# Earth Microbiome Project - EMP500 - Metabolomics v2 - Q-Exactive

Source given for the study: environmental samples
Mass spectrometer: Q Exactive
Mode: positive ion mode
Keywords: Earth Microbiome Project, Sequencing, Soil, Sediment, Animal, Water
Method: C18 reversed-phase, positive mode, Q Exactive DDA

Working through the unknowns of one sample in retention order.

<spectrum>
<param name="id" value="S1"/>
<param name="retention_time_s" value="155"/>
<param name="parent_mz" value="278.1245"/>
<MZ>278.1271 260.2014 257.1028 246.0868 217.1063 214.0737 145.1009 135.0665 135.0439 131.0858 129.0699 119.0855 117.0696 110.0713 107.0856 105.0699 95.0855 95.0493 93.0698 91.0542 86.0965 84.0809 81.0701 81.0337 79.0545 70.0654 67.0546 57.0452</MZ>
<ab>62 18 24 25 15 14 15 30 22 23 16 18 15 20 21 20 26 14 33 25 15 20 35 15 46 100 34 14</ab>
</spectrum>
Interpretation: Tentative formulas, best first: C12H16N5O3+ 0.73. If right, neutral C12H15N5O3, [M+H]+. Assuming C12H16N5O3+: assigned ions: 135.0665 C6H7N4+, 135.0439 C8H7O2+, 119.0855 C9H11+, 117.0696 C9H9+, 110.0713 C5H8N3+, 107.0856 C8H11+, 105.0699 C8H9+, 95.0855 C7H11+, 95.0493 C6H7O+, 93.0698 C7H9+, 91.0542 C7H7+, 86.0965 C5H12N+, 84.0809 C5H10N+, 81.0701 C6H9+, 81.0337 C5H5O+, 79.0545 C6H7+, 70.0654 C4H8N+, 67.0546 C5H7+, 57.0452 C2H5N2+. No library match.

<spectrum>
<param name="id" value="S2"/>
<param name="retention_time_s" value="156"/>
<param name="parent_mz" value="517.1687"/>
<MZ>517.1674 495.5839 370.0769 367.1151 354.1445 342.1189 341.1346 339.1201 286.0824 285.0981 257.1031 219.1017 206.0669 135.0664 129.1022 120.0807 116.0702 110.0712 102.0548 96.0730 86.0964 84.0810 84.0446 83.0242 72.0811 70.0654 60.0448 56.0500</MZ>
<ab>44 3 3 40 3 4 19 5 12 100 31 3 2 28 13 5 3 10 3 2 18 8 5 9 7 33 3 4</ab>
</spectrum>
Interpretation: Small ions: 135.0664 C6H7N4+, 129.1022 C6H13N2O+, 110.0712 C5H8N3+, 86.0964 C5H12N+, 84.0810 C5H10N+, 83.0242 C3H3N2O+, 72.0811 C4H10N+, 70.0654 C4H8N+. Often a marker: 86.0964 (leucine or isoleucine immonium), 70.0654 (proline immonium); isomers are possible. No confident formula. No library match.

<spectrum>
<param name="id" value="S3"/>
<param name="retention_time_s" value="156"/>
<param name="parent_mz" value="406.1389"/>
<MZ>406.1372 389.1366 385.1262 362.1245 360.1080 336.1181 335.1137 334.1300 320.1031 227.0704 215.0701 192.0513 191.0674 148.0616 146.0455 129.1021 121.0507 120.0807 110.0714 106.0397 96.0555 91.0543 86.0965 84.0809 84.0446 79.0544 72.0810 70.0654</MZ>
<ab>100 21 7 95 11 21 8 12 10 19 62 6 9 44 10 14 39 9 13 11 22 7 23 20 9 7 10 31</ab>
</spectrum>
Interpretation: Tentative formulas, best first: C15H17FN9O4+ 0.72; C17H21ClN7O3+ 0.15; C14H24N5O7S+ 0.09. If right, neutral C15H16FN9O4, [M+H]+. Assuming C15H17FN9O4+: fragments: 192.0513 C7H6N5O2+, 191.0674 C7H7N6O+, 148.0616 C6H6N5+, 129.1021 C6H13N2O+, 121.0507 C5H5N4+, 120.0807 C8H10N+, 106.0397 C5H4N3+, 96.0555 C4H6N3+, 91.0543 C7H7+, 86.0965 C5H12N+, 84.0809 C5H10N+, 84.0446 C4H6NO+, 72.0810 C4H10N+, 70.0654 C4H8N+. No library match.

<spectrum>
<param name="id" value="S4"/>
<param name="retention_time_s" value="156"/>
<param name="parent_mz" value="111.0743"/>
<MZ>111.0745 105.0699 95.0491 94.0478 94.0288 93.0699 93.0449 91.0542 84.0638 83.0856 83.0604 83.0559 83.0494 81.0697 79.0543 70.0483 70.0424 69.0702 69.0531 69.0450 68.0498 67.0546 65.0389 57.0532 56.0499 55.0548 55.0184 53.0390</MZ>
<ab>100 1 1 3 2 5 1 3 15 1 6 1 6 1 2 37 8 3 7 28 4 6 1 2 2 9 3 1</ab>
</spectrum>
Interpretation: Tentative composition C5H8N3+. What was isolated is the M+1 isotope of that ion.

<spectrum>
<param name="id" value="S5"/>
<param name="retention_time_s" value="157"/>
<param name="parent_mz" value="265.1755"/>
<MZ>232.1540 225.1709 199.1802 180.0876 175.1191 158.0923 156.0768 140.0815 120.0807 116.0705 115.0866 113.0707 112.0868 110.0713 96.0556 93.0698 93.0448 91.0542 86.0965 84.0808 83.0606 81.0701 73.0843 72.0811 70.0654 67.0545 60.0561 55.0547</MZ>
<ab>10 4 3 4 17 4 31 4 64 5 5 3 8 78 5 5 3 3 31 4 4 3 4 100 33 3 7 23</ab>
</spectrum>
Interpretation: Small ions: 116.0705 C5H10NO2+, 112.0868 C5H10N3+, 110.0713 C5H8N3+, 96.0556 C4H6N3+, 86.0965 C5H12N+, 72.0811 C4H10N+, 70.0654 C4H8N+. Often a marker: 110.0713 (histidine immonium), 86.0965 (leucine or isoleucine immonium), 70.0654 (proline immonium); isomers are possible. No confident formula. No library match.

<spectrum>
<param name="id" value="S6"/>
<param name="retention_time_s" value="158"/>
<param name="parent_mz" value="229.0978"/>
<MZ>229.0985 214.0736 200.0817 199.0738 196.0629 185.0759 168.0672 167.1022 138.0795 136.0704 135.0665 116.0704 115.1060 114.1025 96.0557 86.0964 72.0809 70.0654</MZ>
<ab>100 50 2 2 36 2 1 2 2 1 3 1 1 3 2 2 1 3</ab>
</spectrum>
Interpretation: Tentative composition C13H13N2O2+.
Peak formulas, by exact mass: 229.0985 = precursor | 214.0736 = C12H10N2O2+• | 196.0629 = C12H8N2O+• | 70.0654 = C4H8N+ (C9H5NO2 lost)
Ranked candidates for C13H12N2O2 [M+H]+: Aaptamine, COc1cc2c3c(ccnc3c1OC)NC=C2 43% | aaptosine, COc1cc2cc[nH]c3ccnc(OC)c1c23 7% | other 50%

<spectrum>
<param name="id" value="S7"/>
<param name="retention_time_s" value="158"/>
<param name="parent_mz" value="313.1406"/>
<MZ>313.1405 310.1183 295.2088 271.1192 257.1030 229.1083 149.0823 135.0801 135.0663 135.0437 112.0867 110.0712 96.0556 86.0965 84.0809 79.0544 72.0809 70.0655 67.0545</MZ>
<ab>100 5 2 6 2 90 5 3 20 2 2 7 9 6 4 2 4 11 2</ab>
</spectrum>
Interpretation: Tentative composition C15H17N6O2+.
Peak formulas, by exact mass: 313.1405 = precursor | 271.1192 = C14H15N4O2+ (CH2N2 lost) | 229.1083 = C12H13N4O+ (C3H4N2O lost) | 149.0823 = C7H9N4+ (C8H8N2O2 lost) | 135.0663 = C6H7N4+ (C9H10N2O2 lost) | 110.0712 = C5H8N3+ | 96.0556 = C4H6N3+ | 86.0965 = C5H12N+ | 84.0809 = C5H10N+ | 72.0809 = C4H10N+ | 70.0655 = C4H8N+

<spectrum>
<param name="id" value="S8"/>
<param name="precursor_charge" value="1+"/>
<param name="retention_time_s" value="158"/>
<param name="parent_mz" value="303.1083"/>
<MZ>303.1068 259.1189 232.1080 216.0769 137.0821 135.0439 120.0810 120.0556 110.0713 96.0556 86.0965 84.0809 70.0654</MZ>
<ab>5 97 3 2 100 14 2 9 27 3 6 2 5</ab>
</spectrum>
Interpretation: Neutral losses: CO2 to 259.1189. Small ions: 137.0821 C6H9N4+, 120.0556 C6H6N3+, 110.0713 C5H8N3+, 86.0965 C5H12N+, 70.0654 C4H8N+. Often a marker: 110.0713 (histidine immonium); isomers are possible. Tentative formulas, best first: C14H15N4O4+ 0.46. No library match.
